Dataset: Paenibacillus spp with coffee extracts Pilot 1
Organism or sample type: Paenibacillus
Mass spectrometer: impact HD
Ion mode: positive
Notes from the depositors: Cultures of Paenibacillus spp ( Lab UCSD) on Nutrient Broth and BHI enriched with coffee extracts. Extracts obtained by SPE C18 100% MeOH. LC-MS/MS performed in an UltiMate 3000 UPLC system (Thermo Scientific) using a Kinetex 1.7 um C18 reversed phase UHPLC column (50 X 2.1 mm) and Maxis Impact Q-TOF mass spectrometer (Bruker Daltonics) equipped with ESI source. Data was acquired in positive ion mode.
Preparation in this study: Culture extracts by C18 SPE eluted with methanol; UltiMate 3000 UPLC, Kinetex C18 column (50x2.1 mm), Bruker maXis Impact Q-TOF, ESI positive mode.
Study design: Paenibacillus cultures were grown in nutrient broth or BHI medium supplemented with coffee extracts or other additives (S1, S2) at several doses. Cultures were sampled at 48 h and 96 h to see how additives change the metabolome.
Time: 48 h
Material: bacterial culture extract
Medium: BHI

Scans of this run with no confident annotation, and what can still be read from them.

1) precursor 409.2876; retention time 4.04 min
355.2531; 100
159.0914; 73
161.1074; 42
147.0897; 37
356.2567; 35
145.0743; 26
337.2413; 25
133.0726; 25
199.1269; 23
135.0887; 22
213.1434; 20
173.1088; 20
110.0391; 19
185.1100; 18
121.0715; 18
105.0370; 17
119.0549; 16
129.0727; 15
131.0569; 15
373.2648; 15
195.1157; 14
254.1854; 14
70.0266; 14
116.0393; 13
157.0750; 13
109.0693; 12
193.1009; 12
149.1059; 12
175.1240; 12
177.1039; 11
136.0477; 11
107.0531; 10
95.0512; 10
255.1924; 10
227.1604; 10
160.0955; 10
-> Losses from the precursor: 2 H2O to 373.2648. Low-mass fragments fit 161.1074 C10H13N2+, 159.0914 C10H11N2+. Commonly read as 159.0914 (tryptophan immonium), though other structures fit.

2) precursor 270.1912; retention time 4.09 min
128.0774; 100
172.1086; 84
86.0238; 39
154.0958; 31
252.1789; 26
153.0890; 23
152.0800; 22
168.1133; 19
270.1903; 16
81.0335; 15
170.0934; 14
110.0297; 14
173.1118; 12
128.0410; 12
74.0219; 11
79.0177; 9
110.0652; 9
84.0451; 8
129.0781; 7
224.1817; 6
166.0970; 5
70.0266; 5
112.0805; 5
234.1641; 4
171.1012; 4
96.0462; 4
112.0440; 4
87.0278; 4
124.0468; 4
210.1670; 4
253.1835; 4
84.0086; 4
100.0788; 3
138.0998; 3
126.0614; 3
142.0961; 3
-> Losses from the precursor: H2O to 252.1789. Low-mass fragments fit 166.0970 C8H12N3O+, 84.0451 C4H6NO+.

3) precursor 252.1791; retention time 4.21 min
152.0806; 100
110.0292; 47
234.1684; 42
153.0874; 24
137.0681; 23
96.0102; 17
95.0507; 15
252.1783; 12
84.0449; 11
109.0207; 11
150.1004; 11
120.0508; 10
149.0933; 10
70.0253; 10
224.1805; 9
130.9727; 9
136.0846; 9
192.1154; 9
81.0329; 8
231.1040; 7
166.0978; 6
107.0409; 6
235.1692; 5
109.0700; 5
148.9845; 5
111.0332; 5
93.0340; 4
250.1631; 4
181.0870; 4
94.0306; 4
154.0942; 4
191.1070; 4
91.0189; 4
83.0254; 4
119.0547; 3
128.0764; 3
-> Losses from the precursor: H2O to 234.1684.

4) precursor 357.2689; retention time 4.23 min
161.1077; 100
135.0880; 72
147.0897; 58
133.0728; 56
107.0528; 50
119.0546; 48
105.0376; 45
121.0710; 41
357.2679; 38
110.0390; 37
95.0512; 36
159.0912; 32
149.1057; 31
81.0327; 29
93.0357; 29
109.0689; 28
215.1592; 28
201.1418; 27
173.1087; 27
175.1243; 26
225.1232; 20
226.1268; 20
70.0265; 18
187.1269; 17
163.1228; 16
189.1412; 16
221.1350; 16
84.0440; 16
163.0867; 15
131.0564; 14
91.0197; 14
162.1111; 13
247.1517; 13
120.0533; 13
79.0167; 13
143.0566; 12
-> Low-mass fragments fit 84.0440 C4H6NO+. Commonly read as 84.0440 (glutamate or glutamine fragment), though other structures fit.

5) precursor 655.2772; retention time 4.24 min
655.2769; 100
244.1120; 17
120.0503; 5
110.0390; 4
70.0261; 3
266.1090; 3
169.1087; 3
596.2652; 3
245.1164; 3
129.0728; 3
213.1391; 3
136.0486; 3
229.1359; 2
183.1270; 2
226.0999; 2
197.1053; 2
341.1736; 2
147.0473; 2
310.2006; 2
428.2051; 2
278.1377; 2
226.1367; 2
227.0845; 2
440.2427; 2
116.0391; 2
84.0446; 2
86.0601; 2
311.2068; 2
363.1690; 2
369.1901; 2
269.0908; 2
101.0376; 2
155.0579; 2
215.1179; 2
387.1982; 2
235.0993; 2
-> Low-mass fragments fit 86.0601 C4H8NO+, 84.0446 C4H6NO+.

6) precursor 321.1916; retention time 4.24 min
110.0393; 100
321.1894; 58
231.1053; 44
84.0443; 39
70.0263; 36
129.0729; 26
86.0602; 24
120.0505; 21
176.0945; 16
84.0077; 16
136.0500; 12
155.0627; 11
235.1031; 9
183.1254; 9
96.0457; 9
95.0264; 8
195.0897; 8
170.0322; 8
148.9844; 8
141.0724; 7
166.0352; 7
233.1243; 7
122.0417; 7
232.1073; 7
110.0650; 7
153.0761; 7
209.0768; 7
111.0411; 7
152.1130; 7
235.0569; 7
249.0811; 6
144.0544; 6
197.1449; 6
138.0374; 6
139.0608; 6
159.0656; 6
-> Low-mass fragments fit 86.0602 C4H8NO+, 84.0443 C4H6NO+, 84.0077 C3H2NO2+. Commonly read as 84.0443 (glutamate or glutamine fragment), though other structures fit.

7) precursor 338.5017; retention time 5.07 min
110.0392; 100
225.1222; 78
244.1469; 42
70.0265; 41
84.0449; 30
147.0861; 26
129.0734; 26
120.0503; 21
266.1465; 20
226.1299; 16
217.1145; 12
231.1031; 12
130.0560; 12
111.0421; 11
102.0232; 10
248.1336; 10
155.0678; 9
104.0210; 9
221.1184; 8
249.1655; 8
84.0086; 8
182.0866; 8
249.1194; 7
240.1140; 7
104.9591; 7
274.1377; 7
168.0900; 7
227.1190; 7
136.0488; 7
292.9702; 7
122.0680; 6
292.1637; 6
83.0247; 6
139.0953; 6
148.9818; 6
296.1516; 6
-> Low-mass fragments fit 84.0449 C4H6NO+, 84.0086 C3H2NO2+, 83.0247 C3H3N2O+. Commonly read as 84.0449 (glutamate or glutamine fragment), though other structures fit.

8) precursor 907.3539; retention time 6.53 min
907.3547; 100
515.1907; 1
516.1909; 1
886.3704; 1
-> Best ion formula, uncertain: C42H60NaO20+. This scan alone may not settle the call. Estimated probability 0.70.

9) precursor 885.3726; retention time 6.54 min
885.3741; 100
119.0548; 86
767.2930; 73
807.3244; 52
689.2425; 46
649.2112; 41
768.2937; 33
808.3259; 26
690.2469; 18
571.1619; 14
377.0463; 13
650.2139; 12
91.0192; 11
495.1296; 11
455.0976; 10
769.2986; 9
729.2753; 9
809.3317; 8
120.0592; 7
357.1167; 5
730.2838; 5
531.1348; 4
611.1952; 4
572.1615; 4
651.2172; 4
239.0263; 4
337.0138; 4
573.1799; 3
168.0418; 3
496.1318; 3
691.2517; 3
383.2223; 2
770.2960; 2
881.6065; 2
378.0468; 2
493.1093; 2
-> Best ion formula, uncertain: C42H61O20+. This ion alone may not settle the call.

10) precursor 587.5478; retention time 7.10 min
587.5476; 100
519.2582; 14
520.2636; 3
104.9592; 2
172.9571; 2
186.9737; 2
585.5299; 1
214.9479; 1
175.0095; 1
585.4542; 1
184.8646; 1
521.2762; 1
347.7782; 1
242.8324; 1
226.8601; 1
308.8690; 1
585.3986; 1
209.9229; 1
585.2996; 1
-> Reads as inorganic or metal-containing ion. This scan alone may not settle the call. Estimated probability 0.78.

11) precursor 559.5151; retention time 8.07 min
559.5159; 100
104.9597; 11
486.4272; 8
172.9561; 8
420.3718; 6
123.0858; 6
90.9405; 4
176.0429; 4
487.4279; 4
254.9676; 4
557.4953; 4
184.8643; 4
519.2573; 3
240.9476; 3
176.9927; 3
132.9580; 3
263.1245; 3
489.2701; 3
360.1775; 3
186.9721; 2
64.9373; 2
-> Reads as inorganic or metal-containing ion. This scan alone may not settle the call. Estimated probability 0.78.

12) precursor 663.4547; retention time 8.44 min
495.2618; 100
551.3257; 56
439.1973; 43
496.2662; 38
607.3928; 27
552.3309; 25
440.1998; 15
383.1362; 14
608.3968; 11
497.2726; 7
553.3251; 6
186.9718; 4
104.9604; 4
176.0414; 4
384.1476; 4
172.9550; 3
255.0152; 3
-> Best ion formula, uncertain: C42H64O4P+. This spectrum alone may not be enough to confirm it.

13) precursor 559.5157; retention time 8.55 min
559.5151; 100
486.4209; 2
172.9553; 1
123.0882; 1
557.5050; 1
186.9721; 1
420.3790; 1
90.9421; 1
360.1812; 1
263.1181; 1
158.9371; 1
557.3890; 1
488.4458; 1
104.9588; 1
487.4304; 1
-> Reads as inorganic or metal-containing ion. This scan alone may not settle the call. Estimated probability 0.77.

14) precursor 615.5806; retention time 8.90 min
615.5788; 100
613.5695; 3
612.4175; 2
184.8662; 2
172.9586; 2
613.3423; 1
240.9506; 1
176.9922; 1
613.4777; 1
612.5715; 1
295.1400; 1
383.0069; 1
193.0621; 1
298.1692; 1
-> Reads as inorganic or metal-containing ion. This scan alone may not settle the call. Estimated probability 0.78.

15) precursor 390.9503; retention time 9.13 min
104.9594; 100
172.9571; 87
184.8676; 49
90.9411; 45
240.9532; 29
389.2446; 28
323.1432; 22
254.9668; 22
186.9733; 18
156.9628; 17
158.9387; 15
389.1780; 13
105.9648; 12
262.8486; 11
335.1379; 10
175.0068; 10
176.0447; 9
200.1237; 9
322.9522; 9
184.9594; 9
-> Reads as inorganic or metal-containing ion. Estimated probability 0.80.

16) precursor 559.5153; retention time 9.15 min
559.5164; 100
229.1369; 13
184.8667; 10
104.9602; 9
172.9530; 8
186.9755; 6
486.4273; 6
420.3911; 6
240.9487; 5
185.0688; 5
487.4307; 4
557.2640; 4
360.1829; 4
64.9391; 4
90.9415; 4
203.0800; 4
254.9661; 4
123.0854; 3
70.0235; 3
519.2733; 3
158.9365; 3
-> Reads as inorganic or metal-containing ion. Estimated probability 0.80.
